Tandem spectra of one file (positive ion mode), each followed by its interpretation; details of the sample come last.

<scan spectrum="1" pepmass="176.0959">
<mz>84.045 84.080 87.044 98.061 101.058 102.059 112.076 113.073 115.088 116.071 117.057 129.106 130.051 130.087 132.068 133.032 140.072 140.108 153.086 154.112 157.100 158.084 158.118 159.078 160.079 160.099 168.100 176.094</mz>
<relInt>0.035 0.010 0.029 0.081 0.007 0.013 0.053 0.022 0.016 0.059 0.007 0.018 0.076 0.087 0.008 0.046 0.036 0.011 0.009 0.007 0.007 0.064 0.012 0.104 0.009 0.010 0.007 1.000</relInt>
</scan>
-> Neutral losses: H2O to 158.084. Low-mass fragments fit 84.080 C5H10N+. Retention 0.3 min.

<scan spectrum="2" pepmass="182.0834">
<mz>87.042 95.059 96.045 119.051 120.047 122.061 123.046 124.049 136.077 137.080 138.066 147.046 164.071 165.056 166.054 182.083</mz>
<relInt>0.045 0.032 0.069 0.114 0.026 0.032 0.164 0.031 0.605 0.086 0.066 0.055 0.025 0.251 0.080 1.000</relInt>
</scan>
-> [M+H]+ of C9H11NO3, probably Tyrosine, NC(Cc1ccc(O)cc1)C(=O)O. Class: Carboxylic acids and derivatives. Retention 0.3 min.
Candidates for C9H11NO3 [M+H]+, with the chance of each: Tyrosine, NC(Cc1ccc(O)cc1)C(=O)O (0.85); other (0.15)
Fragment ions: 96.045 C5H6NO+ loss of C4H6O2; 119.051 C8H7O+ loss of CH5NO2; 122.061 C7H8NO+ loss of C2H4O2; 123.046 C7H7O2+ loss of C2H5NO; 136.077 C8H10NO+ tyrosine immonium; 147.046 C9H7O2+ loss of H2O + NH3; 164.071 C9H10NO2+ loss of H2O; 165.056 C9H9O3+ loss of NH3; 182.083 precursor

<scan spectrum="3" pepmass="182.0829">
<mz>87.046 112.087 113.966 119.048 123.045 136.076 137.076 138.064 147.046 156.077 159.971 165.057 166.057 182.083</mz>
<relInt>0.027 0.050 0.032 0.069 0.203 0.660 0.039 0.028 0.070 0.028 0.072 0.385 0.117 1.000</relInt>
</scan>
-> [M+H]+ of C9H11NO3, probably Tyrosine, NC(Cc1ccc(O)cc1)C(=O)O. Class: Carboxylic acids and derivatives. A better scan would help confirm this. Retention 0.3 min.
Candidates for C9H11NO3 [M+H]+, with the chance of each: Tyrosine, NC(Cc1ccc(O)cc1)C(=O)O (0.90); other (0.10)
Fragment ions: 123.045 C7H7O2+ loss of C2H5NO; 136.076 C8H10NO+ tyrosine immonium; 147.046 C9H7O2+ loss of H2O + NH3; 182.083 precursor

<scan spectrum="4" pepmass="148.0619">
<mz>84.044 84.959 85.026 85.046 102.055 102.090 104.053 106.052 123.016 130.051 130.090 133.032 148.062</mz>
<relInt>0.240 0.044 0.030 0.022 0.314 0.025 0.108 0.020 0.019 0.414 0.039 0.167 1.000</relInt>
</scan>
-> [M+H]+ of C5H9NO4, probably glutamic acid, NC(CCC(=O)O)C(=O)O. A better scan would help confirm this. Retention 0.3 min.
Candidates for C5H9NO4 [M+H]+, with the chance of each: glutamic acid, NC(CCC(=O)O)C(=O)O (0.71); threo-beta-Methylaspartic acid, CC(C(=O)O)C(N)C(=O)O (0.04); other (0.25)
Fragment ions: 84.044 C4H6NO+ loss of CH2O2 + H2O; 102.055 C4H8NO2+ loss of CH2O2; 130.051 C5H8NO3+ loss of H2O; 148.062 precursor

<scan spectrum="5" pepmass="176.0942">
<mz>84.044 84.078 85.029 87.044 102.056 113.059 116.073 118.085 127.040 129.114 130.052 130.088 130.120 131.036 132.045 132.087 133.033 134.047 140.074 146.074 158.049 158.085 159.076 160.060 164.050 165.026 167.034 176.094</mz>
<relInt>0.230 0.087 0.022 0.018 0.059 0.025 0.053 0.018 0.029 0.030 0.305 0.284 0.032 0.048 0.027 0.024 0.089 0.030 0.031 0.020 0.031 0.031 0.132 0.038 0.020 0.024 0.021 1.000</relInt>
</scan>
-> Neutral losses: 2 H2O to 140.074, C2H7N to 131.036, C2H6O to 130.052, C2H4O2 to 116.073. Low-mass fragments fit 102.056 C4H8NO2+, 87.044 C4H7O2+. Retention 0.3 min.

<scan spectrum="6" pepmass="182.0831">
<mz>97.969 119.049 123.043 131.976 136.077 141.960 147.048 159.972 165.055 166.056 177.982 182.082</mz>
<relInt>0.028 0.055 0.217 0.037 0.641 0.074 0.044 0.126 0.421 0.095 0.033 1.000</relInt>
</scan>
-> [M+H]+ of C9H11NO3, probably Tyrosine, NC(Cc1ccc(O)cc1)C(=O)O. Class: Carboxylic acids and derivatives. A better scan would help confirm this. Retention 0.4 min.
Candidates for C9H11NO3 [M+H]+, with the chance of each: Tyrosine, NC(Cc1ccc(O)cc1)C(=O)O (0.89); other (0.11)
Fragment ions: 119.049 C8H7O+ loss of CH5NO2; 136.077 C8H10NO+ tyrosine immonium; 165.055 C9H9O3+ loss of NH3; 182.082 precursor

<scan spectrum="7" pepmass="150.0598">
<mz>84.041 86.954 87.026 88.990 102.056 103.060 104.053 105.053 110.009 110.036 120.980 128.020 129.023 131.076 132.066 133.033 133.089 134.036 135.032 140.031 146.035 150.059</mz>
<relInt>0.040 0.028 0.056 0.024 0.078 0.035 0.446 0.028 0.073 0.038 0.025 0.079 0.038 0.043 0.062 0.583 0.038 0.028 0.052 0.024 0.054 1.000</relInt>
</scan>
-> [M+H]+ of C5H11NO2S, probably Methionine, CSCCC(N)C(=O)O. Class: Carboxylic acids and derivatives. A better scan would help confirm this. Retention 0.4 min.
Candidates for C5H11NO2S [M+H]+, with the chance of each: Methionine, CSCCC(N)C(=O)O (0.81); other (0.19)
Fragment ions: 87.026 C4H7S+ loss of CH5NO2; 102.056 C4H8NO2+ loss of CH4S; 104.053 C4H10NS+ loss of CH2O2; 133.033 C5H9O2S+ loss of NH3; 150.059 precursor

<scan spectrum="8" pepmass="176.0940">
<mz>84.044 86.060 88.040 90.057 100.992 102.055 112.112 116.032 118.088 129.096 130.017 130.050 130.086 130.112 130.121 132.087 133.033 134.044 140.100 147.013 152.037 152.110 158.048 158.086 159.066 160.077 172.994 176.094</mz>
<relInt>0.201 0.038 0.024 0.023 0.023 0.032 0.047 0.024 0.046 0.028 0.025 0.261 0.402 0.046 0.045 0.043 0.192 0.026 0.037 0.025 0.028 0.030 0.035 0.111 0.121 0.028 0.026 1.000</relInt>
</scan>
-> Low-mass fragments fit 112.112 C7H14N+, 90.057 C3H8NO2+, 88.040 C3H6NO2+. Retention 0.4 min.

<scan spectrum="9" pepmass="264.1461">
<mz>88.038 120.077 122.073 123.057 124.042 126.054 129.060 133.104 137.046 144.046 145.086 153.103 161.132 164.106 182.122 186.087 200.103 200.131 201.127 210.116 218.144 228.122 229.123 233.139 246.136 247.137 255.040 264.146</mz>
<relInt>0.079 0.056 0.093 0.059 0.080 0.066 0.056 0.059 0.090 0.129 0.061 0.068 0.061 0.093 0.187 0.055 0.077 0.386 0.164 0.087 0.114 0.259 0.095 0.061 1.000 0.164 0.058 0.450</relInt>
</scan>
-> C11H22NO6+; most likely C11H21NO6 as [M+H]+. No structure assigned. Class: Carboxylic acids and derivatives. A better scan would help confirm this. Retention 0.4 min.
Candidates for C11H21NO6 [M+H]+, with the chance of each: CC(C)CC(NCC(=O)C(O)C(O)CO)C(=O)O (0.17); CC(C)CC(NCC1(O)OCC(O)C1O)C(=O)O (in silico) (0.05); other (0.78)
Fragment ions: 88.038 C3H6NO2+; 126.054 C6H8NO2+; 137.046 C4H9O5+; 144.046 C9H6NO+; 145.086 C7H13O3+; 164.106 C10H14NO+; 228.122 C11H18NO4+ loss of 2 H2O; 246.136 C11H20NO5+ loss of H2O; 264.146 precursor

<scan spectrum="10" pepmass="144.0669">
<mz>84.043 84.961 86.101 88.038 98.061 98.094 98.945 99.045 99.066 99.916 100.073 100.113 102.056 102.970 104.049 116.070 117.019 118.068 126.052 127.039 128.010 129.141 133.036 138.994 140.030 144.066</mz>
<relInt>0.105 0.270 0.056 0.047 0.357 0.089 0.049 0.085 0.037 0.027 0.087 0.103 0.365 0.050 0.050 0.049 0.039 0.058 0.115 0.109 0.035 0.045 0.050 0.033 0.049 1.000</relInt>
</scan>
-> C6H10NO3+; most likely C6H9NO3 as [M+H]+. No structure assigned. Retention 0.4 min.

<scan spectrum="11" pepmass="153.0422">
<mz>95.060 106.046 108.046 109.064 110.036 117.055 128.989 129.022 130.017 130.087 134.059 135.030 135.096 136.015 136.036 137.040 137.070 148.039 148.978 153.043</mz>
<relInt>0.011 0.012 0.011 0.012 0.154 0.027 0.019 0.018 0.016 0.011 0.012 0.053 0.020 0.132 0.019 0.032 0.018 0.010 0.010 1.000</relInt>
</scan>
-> C5H5N4O2+; most likely C5H4N4O2 as [M+H]+. No structure assigned. Retention 0.4 min.
Candidates for C5H4N4O2 [M+H]+, with the chance of each: Oxypurinol, O=c1nc2[nH][nH]cc-2c(=O)[nH]1 (0.43); 5-amino-1H-imidazo[4,5-d][1,3]oxazin-7-one, Nc1nc2nc[nH]c2c(=O)o1 (0.05); other (0.52)
Fragment ions: 110.036 C4H4N3O+ loss of HNCO; 135.030 C5H3N4O+ loss of H2O; 153.043 precursor

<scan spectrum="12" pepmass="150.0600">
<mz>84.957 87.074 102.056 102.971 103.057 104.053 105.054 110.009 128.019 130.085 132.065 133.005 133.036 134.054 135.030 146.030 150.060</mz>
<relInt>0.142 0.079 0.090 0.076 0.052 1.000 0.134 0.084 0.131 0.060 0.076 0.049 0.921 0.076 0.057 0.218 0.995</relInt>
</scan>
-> Tentative composition C5H12NO2S+. A better scan would help confirm this. Retention 0.4 min.

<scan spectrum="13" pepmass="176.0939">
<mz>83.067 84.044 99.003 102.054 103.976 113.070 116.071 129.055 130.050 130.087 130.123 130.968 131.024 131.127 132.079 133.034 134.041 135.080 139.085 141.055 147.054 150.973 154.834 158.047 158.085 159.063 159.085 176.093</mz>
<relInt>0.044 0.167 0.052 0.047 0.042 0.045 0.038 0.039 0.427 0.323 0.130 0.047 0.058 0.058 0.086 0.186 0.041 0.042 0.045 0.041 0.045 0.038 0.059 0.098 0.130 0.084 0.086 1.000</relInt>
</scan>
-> Composition C7H14NO4+; not identified further. A better scan would help confirm this. Retention 0.4 min.

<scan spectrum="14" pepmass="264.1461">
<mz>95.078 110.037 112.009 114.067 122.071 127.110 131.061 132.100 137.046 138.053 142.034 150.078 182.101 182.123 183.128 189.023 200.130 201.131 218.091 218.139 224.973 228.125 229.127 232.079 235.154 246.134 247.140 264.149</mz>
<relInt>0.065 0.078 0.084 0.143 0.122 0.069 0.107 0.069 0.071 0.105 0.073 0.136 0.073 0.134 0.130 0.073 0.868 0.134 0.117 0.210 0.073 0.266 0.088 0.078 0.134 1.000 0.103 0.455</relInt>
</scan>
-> C11H22NO6+; most likely C11H21NO6 as [M+H]+. No structure assigned. Class: Carboxylic acids and derivatives. A better scan would help confirm this. Retention 0.4 min.
Candidates for C11H21NO6 [M+H]+, with the chance of each: CC(C)CC(NCC(=O)C(O)C(O)CO)C(=O)O (0.17); CC(C)CC(NCC1(O)OCC(O)C1O)C(=O)O (in silico) (0.05); other (0.78)
Fragment ions: 142.034 C2H8NO6+; 150.078 C5H12NO4+; 200.130 C10H18NO3+ loss of CH2O2 + H2O; 218.139 C10H20NO4+ loss of CH2O2; 228.125 C11H18NO4+ loss of 2 H2O; 246.134 C11H20NO5+ loss of H2O

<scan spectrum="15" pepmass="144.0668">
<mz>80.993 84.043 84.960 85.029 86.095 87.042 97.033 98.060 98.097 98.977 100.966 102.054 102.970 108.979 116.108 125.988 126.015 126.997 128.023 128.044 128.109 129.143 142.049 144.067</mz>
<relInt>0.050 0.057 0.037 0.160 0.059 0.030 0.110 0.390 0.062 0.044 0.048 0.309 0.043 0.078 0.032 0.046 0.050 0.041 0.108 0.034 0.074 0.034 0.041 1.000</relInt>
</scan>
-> C6H10NO3+; most likely C6H9NO3 as [M+H]+. No structure assigned. Retention 0.4 min.

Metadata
Organism: Mus musculus
Acquired on: maXis
Preparation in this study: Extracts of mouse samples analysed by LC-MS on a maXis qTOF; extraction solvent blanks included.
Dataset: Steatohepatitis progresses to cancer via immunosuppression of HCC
